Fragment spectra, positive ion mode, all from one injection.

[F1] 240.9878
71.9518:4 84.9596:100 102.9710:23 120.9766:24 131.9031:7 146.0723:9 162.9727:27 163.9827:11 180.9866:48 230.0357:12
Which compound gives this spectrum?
Reads as inorganic or metal-containing ion. Elutes at 473 s.

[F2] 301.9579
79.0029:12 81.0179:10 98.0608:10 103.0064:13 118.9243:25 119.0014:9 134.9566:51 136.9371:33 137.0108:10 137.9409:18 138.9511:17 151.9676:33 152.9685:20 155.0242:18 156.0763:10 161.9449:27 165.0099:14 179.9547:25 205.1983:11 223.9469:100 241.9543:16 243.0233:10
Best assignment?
Reads as inorganic or metal-containing ion. This scan alone may not settle the call. Elutes at 485 s.

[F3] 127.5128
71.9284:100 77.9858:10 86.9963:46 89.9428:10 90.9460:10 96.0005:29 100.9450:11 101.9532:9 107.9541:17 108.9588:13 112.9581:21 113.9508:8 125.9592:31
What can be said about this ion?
Reads as inorganic or metal-containing ion. Elutes at 474 s.

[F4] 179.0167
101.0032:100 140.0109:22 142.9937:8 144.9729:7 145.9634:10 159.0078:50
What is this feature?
Ion formula probably C4H12NaO2S2+. This scan alone may not settle the call. Elutes at 48 s.
Peak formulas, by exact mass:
101.0032 C2H6NaOS+ (C2H6OS lost)

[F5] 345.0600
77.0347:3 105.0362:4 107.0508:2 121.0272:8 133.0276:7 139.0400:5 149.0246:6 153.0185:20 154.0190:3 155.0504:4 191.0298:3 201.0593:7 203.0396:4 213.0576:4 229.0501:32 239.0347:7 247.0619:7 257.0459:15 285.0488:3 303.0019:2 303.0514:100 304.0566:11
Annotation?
Ion C17H13O8+, likely [M+H]+ of C17H12O8; structure open. Elutes at 140 s.
Ranked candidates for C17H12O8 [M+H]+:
0.22 luteolin acetate, CC(=O)Oc1c(-c2ccc(O)c(O)c2)oc2cc(O)cc(O)c2c1=O
0.14 CC(=O)Oc1ccc(-c2oc3cc(O)cc(O)c3c(=O)c2O)cc1O
0.10 CC(=O)Oc1cc(-c2oc3cc(O)cc(O)c3c(=O)c2O)ccc1O
0.07 CC(=O)Oc1c(-c2ccc(O)cc2O)oc2cc(O)cc(O)c2c1=O
0.47 not listed
Peak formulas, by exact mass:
303.0514 C15H11O7+ (C2H2O lost)
257.0459 C14H9O5+ (C3H4O3 lost)
247.0619 C13H11O5+ (C4H2O3 lost)
229.0501 C13H9O4+
155.0504 C11H7O+
153.0185 C7H5O4+
149.0246 C8H5O3+
139.0400 C7H7O3+
133.0276 C8H5O2+
121.0272 C7H5O2+

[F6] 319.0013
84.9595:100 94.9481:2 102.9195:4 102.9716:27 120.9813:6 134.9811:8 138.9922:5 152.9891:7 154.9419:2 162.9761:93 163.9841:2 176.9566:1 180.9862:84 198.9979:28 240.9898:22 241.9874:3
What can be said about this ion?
Reads as inorganic or metal-containing ion. Elutes at 483 s.

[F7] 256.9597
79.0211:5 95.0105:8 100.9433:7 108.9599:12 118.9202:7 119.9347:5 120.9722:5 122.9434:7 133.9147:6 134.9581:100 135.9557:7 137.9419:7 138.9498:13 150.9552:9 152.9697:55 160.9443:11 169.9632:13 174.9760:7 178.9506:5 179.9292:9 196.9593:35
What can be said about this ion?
Reads as inorganic or metal-containing ion. This scan alone may not settle the call. Elutes at 482 s.

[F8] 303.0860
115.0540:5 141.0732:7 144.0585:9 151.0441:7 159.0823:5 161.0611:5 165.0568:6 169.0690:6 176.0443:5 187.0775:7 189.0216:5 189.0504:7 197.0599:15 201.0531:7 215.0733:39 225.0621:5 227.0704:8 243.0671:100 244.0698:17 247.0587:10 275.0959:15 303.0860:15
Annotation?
Ion C16H15O6+, likely [M+H]+ of C16H14O6; structure open. Elutes at 171 s.
Ranked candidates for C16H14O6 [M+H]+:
0.14 3,4-dihydrofusidienol A, COC(=O)C1=CCCOc2oc3cc(C)cc(O)c3c(=O)c21
0.04 Nidulalin A, COC(=O)C12Oc3cc(C)cc(O)c3C(=O)C1=CC=CC2O
0.82 not listed
Peak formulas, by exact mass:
303.0860 precursor
247.0587 C13H11O5+ (C3H4O lost)
243.0671 C14H11O4+ (C2H4O2 lost)
227.0704 C14H11O3+ (C2H4O3 lost)
201.0531 C12H9O3+
197.0599 C13H9O2+
187.0775 C12H11O2+
161.0611 C10H9O2+
159.0823 C11H11O+
115.0540 C9H7+

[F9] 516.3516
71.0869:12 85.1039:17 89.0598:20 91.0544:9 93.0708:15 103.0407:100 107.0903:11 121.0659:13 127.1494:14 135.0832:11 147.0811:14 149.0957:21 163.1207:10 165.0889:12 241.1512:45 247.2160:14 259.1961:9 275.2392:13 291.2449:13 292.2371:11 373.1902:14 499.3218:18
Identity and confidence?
Ion formula probably C27H50NO8+. Elutes at 249 s.
Ranked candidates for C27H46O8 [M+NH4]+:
0.14 CCC(C)CCC(CC)c1ccc(OCCOCCOCCOCCOCCOCC(=O)O)cc1
0.03 CCCCCCCCCc1ccc(OCCOCCOCCOCCOCCOCC(=O)O)cc1
0.83 not listed
Peak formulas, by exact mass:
499.3218 C27H47O8+ (NH3 lost)
373.1902 C18H29O8+
275.2392 C19H31O+
149.0957 C10H13O+
147.0811 C10H11O+
127.1494 C9H19+
121.0659 C8H9O+
103.0407 C4H7O3+
93.0708 C7H9+
91.0544 C7H7+
71.0869 C5H11+

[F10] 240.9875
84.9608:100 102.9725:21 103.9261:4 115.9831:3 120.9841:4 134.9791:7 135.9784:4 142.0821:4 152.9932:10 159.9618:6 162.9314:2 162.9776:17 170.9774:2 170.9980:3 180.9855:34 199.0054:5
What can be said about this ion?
Reads as inorganic or metal-containing ion. Elutes at 475 s.

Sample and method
MS platform: Maxis II HD Bruker q-TOF
Run details: run type: standard
Project: NIH NGC Natural Products 2406 Standards analyzed by untargeted LC-MS/MS in positive ionization mode - part 1
Keywords: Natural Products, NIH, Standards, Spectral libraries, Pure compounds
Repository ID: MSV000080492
